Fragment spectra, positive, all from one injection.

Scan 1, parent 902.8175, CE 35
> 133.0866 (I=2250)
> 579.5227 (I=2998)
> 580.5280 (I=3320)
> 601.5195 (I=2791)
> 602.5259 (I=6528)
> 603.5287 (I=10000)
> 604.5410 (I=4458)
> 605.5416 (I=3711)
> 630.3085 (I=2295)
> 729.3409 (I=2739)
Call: Ion formula C57H108NO6+; adduct and structure open. Observed at 12.4 min.

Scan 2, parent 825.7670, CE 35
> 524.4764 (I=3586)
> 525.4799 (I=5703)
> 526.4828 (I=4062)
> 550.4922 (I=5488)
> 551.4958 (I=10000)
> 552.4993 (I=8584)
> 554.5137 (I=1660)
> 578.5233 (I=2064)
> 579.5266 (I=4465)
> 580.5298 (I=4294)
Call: Ion formula C50H101N2O6+; adduct and structure open. This ion alone may not settle the call. Observed at 12.4 min.

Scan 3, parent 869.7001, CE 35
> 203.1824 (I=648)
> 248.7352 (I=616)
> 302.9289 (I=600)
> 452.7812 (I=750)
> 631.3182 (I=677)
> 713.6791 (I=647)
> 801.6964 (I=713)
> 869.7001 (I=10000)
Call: Ion formula C53H98KO6+; adduct and structure open. This ion alone may not settle the call. Observed at 12.4 min.

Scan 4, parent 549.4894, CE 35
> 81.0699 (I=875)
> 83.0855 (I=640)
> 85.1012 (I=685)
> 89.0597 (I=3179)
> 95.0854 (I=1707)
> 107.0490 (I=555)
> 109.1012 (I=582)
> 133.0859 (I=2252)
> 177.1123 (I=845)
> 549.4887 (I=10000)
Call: Ion formula probably C35H65O4+. The call may need more than this one scan. Observed at 12.4 min.
Assigned peaks: m/z 549.4887 precursor; m/z 109.1012 C8H13+; m/z 107.0490 C7H7O+; m/z 95.0854 C7H11+; m/z 85.1012 C6H13+; m/z 83.0855 C6H11+; m/z 81.0699 C6H9+

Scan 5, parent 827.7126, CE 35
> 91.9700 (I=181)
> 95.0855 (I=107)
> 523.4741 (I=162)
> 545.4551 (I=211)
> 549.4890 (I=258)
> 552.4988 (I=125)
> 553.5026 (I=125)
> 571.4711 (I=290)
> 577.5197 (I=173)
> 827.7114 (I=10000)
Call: C51H96NaO6+; most likely C51H96O6 as [M+Na]+. No structure assigned. Likely class: Glycerolipids. Observed at 12.4 min.
Assigned peaks: m/z 827.7114 precursor; m/z 577.5197 C37H69O4+; m/z 571.4711 C35H64NaO4+; m/z 549.4890 C35H65O4+; m/z 523.4741 C33H63O4+; m/z 95.0855 C7H11+

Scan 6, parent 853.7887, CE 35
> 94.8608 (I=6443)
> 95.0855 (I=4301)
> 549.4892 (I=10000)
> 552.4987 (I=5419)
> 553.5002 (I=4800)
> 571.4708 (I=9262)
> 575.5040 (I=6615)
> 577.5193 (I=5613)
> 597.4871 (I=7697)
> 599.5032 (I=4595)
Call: Small ions: 95.0855 C7H11+. The spectrum may be mixed. Observed at 12.4 min.

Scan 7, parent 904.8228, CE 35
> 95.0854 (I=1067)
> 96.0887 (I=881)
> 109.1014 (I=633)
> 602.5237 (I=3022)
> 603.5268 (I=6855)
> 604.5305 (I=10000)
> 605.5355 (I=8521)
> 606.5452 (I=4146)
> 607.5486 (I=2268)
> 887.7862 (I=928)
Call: Ion formula probably C57H108NO6+. What was isolated is the M+2 isotope of that ion. Observed at 12.4 min.

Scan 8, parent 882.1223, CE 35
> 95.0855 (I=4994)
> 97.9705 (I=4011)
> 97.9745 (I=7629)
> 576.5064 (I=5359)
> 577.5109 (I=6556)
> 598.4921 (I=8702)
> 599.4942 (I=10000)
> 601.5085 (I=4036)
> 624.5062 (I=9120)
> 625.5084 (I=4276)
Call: Small ions: 95.0855 C7H11+. The spectrum may be mixed. Observed at 12.5 min.

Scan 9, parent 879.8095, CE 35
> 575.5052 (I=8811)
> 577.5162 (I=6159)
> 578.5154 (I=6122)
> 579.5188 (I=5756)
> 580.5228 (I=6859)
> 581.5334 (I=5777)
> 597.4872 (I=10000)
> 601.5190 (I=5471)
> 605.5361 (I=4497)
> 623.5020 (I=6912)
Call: No confident match or formula. The spectrum may be mixed. Observed at 12.5 min.

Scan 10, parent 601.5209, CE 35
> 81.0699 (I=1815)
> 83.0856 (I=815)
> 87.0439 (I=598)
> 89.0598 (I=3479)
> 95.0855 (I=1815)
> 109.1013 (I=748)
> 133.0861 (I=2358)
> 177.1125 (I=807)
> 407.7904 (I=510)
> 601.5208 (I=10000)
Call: Ion formula probably C39H69O4+. Observed at 12.5 min.
Assigned peaks: m/z 601.5208 precursor; m/z 109.1013 C8H13+; m/z 95.0855 C7H11+; m/z 87.0439 C4H7O2+; m/z 83.0856 C6H11+; m/z 81.0699 C6H9+

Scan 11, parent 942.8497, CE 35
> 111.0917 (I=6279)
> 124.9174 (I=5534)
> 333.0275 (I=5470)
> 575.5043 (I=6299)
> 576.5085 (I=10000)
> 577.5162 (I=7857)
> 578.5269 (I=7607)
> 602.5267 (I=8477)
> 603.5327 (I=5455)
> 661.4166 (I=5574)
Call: Ion formula C60H112NO6+; adduct and structure open. Observed at 12.5 min.

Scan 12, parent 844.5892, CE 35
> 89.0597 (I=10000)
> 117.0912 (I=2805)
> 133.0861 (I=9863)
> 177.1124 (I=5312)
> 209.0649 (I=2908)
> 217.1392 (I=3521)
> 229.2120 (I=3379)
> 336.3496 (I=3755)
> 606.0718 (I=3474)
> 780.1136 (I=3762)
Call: Small ions: 117.0912 C6H13O2+, 89.0597 C4H9O2+. Often a marker: 89.0597 (polyethylene glycol unit); isomers are possible. Observed at 12.5 min.

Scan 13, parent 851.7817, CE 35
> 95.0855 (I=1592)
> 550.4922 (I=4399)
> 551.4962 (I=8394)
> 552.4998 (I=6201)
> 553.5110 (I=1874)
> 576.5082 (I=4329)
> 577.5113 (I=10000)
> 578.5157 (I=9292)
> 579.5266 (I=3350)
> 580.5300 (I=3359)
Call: Ion formula probably C52H103N2O6+. This ion alone may not settle the call. Observed at 12.5 min.

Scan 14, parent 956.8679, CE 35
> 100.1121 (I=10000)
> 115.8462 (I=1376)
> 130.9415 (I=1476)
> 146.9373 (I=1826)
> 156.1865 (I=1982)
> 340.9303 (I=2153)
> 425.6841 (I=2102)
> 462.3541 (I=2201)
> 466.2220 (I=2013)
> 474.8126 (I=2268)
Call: Small ions: 100.1121 C6H14N+. Observed at 12.5 min.

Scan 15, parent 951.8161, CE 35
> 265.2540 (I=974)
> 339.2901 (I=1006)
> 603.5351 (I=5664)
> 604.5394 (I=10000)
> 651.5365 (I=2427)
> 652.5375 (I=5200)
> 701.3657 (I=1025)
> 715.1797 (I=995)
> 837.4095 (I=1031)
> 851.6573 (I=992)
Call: Unassigned. Observed at 12.5 min.

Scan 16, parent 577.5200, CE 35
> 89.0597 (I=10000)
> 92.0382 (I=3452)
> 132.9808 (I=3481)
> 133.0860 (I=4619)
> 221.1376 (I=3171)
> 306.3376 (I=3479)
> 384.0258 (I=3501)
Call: Ion formula probably C37H69O4+. Much of the strong signal is not assigned to this ion. Observed at 12.5 min.

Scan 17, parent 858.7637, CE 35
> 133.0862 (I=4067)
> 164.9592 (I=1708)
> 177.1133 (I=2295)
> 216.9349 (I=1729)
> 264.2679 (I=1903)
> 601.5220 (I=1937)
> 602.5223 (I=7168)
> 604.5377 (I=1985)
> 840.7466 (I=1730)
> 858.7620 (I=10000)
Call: Ion formula probably C55H101O6+. What was isolated is the M+1 isotope of that ion. Observed at 12.5 min.

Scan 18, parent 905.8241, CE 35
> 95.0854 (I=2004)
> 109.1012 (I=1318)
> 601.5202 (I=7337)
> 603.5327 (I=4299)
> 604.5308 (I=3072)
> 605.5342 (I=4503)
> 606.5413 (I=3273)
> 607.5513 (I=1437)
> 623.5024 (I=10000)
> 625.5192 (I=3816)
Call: Small ions: 109.1012 C8H13+, 95.0854 C7H11+. The spectrum may be mixed. Observed at 12.5 min.

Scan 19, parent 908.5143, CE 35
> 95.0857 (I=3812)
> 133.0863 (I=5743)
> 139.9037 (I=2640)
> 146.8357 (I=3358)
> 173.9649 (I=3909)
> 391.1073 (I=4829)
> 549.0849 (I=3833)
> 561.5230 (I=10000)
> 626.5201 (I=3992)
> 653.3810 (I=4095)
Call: Small ions: 95.0857 C7H11+. Observed at 12.5 min.

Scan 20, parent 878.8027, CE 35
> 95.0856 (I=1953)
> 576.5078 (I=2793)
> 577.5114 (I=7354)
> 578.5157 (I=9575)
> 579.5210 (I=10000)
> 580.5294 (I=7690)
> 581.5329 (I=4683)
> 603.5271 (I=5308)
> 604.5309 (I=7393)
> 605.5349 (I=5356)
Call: Small ions: 95.0856 C7H11+. Observed at 12.5 min.

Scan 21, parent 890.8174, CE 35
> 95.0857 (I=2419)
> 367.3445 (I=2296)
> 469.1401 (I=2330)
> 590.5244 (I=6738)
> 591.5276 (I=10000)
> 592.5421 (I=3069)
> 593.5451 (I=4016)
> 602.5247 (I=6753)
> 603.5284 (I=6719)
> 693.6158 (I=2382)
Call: Ion formula C56H108NO6+; adduct and structure open. Observed at 12.5 min.

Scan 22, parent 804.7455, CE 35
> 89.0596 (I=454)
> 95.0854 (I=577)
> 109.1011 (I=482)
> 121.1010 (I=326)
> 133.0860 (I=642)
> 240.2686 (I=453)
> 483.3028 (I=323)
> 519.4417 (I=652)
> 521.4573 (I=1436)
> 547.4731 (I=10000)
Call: C51H98NO5+; most likely C51H94O5 as [M+NH4]+. No structure assigned. Likely class: Glycerolipids. Observed at 12.6 min.
Assigned peaks: m/z 547.4731 C35H63O4+; m/z 521.4573 C33H61O4+; m/z 519.4417 C33H59O4+; m/z 240.2686 C16H34N+; m/z 109.1011 C8H13+; m/z 95.0854 C7H11+

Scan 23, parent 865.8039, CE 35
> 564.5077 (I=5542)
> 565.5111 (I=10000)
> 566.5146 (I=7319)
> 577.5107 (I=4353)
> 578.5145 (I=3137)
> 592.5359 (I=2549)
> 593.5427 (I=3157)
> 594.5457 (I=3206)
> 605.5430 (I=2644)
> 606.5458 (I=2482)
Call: Ion formula probably C54H106NO6+. What was isolated is the M+1 isotope of that ion. Observed at 12.6 min.

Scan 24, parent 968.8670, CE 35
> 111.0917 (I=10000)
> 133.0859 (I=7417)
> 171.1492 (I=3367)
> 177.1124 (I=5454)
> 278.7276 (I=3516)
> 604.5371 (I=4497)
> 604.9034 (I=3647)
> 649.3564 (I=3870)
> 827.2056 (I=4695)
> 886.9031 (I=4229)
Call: Ion formula C62H114NO6+; adduct and structure open. This scan alone may not settle the call. Much of the strong signal is not assigned to this ion. Observed at 12.6 min.

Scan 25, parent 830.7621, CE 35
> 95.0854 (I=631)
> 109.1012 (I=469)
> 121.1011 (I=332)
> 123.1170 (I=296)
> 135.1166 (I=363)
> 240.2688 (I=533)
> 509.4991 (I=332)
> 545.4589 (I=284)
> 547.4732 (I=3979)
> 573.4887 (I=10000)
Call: Ion formula probably C53H100NO5+. Observed at 12.6 min.
Assigned peaks: m/z 573.4887 C37H65O4+; m/z 547.4732 C35H63O4+; m/z 240.2688 C16H34N+; m/z 109.1012 C8H13+; m/z 95.0854 C7H11+

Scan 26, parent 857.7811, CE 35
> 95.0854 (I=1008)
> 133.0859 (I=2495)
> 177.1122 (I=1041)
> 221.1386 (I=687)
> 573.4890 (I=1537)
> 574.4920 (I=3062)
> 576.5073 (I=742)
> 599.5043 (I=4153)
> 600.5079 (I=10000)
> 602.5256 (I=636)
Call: Ion formula C55H102NO5+; adduct and structure open. What was isolated is the M+1 isotope of that ion. The spectrum may be mixed. Observed at 12.6 min.

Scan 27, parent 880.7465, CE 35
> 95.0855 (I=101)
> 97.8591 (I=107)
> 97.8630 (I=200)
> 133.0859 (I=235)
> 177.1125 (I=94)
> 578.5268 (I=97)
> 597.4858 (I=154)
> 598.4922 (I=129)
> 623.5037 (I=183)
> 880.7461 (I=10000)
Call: Ion formula probably C55H100NaO6+. Observed at 12.6 min.

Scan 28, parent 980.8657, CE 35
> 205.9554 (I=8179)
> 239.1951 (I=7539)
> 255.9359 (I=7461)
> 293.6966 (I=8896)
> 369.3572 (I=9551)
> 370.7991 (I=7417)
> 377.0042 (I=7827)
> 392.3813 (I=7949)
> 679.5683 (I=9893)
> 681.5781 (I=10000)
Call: Ion formula probably C63H114NO6+. Much of the strong signal is not assigned to this ion. Observed at 12.6 min.

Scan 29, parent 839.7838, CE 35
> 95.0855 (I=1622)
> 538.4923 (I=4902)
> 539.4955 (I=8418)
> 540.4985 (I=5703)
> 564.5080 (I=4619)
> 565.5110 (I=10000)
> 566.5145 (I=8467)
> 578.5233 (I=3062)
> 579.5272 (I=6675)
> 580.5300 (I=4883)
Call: Ion formula C51H103N2O6+; adduct and structure open. This ion alone may not settle the call. Observed at 12.7 min.

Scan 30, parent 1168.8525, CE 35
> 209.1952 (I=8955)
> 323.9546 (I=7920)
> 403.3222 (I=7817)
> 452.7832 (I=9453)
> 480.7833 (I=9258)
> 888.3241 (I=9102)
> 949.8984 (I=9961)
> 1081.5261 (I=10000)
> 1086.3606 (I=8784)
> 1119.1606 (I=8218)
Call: Ion formula probably C58H122NO21+. This scan alone may not settle the call. Much of the strong signal is not assigned to this ion. Observed at 12.7 min.

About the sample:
Organism or sample type: Homo sapiens
MS platform: Obitrap ID-X Tribrid
Method: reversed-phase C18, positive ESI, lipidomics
Time: 2-10 days (fresh, pre-placement)
Material: tibial bone
Decomposition stage: Fresh
Clinical group: deceased body donor
Study: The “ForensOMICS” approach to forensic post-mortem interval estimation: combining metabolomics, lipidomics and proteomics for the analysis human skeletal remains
